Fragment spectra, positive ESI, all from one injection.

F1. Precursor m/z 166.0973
strong (>30%): 124.0869 [C6H10N3+ (loss of C2H2O)]
medium (5-30%): 87.0440 125.0709 [C6H9N2O+ (loss of C2H3N)] 142.9668 148.0183 166.0974 [precursor]
weak (<5%): 138.0341
Annotation: Likely formula C8H11N3O ([M+H]+, ion C8H12N3O+). (p = 0.84). tR 5.7 min.

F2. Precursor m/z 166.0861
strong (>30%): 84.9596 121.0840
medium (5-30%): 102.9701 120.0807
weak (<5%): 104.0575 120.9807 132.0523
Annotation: Composition C9H12NO2+; not identified further. Some main peaks are unassigned, so the spectrum may be mixed. tR 5.8 min.

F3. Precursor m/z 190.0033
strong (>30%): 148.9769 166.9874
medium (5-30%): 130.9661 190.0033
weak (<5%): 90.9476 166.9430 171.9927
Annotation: Likely inorganic or metal-containing ion. (p = 0.80). tR 5.6 min.

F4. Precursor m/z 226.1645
strong (>30%): 89.0596 [C4H9O2+ (loss of C5H15NO3)] 133.0859 [C6H13O3+ (loss of C3H11NO2)] 195.1226 [C8H19O5+ (loss of CH5N)]
medium (5-30%): 90.9766 91.0543 [C7H7+ (loss of C2H17NO5)] 107.0702 [C4H11O3+ (loss of C5H13NO2)] 151.0964 [C6H15O4+ (loss of C3H9NO)] 161.9695 177.1120 [C8H17O4+ (loss of CH7NO)]
weak (<5%): 117.9799
Annotation: [M+NH4]+ of C9H20O5; best candidate, uncertain: COCCOCCOCCOCCO. Class: Organooxygen compounds. (p = 0.67). tR 5.9 min.
Possible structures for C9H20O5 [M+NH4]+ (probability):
  COCCOCCOCCOCCO 67%
  something else 33%

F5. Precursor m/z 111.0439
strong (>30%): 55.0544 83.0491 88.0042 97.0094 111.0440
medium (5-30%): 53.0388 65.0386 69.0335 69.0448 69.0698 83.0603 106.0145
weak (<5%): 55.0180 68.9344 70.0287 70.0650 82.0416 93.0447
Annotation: Likely formula C6H6O2 ([M+H]+, ion C6H7O2+). tR 5.7 min.

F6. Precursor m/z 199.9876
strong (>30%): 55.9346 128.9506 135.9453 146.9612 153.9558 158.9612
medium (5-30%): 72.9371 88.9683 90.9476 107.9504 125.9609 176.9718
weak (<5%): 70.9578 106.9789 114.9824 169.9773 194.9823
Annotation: Likely inorganic or metal-containing ion. (p = 0.80). tR 5.8 min.

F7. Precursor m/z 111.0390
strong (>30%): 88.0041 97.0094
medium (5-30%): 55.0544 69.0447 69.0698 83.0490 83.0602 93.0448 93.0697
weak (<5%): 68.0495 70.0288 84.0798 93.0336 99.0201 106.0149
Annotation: No confident match or formula. tR 5.8 min.

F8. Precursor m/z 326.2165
strong (>30%): 176.1280 [C8H18NO3+ (loss of C6H14O4)] 326.2169 [precursor]
medium (5-30%): 70.0651 [C4H8N+] 114.0913 [C6H12NO+] 220.1541 [C10H22NO4+ (loss of C4H10O3)]
weak (<5%): 84.0806 [C5H10N+] 88.0755 [C4H10NO+] 89.0595 [C4H9O2+] 132.1015 237.1112
Annotation: Likely formula C14H31NO7 ([M+H]+, ion C14H32NO7+). (p = 0.88). tR 5.8 min.
Possible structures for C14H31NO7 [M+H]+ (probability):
  OCCOCCOCCNCCOCCOCCOCCO 41%
  OCCOCCOCCN(CCOCCO)CCOCCO 21%
  2-[bis[2-[2-(2-hydroxyethoxy)ethoxy]ethyl]amino]ethanol, OCCOCCOCCN(CCO)CCOCCOCCO 12%
  OCCOCCNCCOCCOCCOCCOCCO 4%
  OCCOCCOCCOCCN(CCO)CCOCCO 4%
  something else 18%

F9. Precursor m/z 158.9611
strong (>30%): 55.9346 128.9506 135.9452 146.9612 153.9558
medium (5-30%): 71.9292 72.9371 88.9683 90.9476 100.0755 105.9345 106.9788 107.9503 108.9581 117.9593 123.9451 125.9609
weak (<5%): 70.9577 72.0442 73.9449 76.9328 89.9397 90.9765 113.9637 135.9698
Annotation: Likely inorganic or metal-containing ion. (p = 0.80). tR 5.8 min.

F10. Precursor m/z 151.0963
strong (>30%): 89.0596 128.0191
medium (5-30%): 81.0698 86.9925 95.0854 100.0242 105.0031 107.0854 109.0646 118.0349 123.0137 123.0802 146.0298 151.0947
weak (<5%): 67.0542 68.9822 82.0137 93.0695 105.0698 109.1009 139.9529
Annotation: [M+H]+ of C6H14O4; best candidate, uncertain: Triethylene glycol, OCCOCCOCCO. tR 5.7 min.

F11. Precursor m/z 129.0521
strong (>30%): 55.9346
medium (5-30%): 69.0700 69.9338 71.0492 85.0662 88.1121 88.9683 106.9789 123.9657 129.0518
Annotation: Unknown. tR 5.8 min.

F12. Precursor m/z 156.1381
strong (>30%): 58.0653 [C3H8N+ (loss of C6H10O)]
medium (5-30%): 72.9370 83.0490 [C5H7O+ (loss of C4H11N)] 156.1382 [precursor]
weak (<5%): 113.9635 128.1068 [C7H14NO+ (loss of C2H4)] 131.9741 150.9686
Annotation: [M+H]+ of C9H17NO, probably Triacetonamine, CC1(C)CC(=O)CC(C)(C)N1. Class: Piperidines. (p = 0.85). tR 5.7 min.
Possible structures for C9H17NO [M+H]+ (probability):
  Triacetonamine, CC1(C)CC(=O)CC(C)(C)N1 85%
  something else 15%

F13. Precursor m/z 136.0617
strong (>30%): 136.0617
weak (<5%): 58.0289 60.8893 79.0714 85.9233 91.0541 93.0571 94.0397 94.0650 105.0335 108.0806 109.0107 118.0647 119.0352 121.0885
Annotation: Composition C5H6N5+; not identified further. tR 5.7 min.

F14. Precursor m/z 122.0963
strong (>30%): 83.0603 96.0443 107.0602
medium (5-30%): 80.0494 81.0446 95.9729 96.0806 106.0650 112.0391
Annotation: Best ion formula, uncertain: C8H12N+. This spectrum alone may not be enough to confirm it. Some main peaks are unassigned, so the spectrum may be mixed. tR 5.9 min.

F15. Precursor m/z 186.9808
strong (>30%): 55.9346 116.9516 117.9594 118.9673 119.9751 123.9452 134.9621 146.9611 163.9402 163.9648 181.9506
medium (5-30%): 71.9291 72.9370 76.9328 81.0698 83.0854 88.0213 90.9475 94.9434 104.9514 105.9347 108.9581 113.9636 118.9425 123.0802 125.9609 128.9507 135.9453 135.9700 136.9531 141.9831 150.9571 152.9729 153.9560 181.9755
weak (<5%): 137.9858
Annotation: Likely inorganic or metal-containing ion. (p = 0.80). tR 5.8 min.

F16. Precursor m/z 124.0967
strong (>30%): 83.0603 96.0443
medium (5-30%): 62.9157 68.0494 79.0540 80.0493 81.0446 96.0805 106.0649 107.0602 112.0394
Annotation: No confident match or formula. tR 5.8 min.

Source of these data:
Organism: Komagataella phaffii
Instrument: Q Exactive HF
Study design: Untargeted LC-MS/MS metabolomics of the yeast Komagataella phaffii measured in positive ion mode on a reverse phase column. The runs are three replicate injections with no treatment groups.
Sample: method: reverse phase, positive mode, DDA, Q Exactive HF
Title: Komagataella phaffii metabolites RP ACN
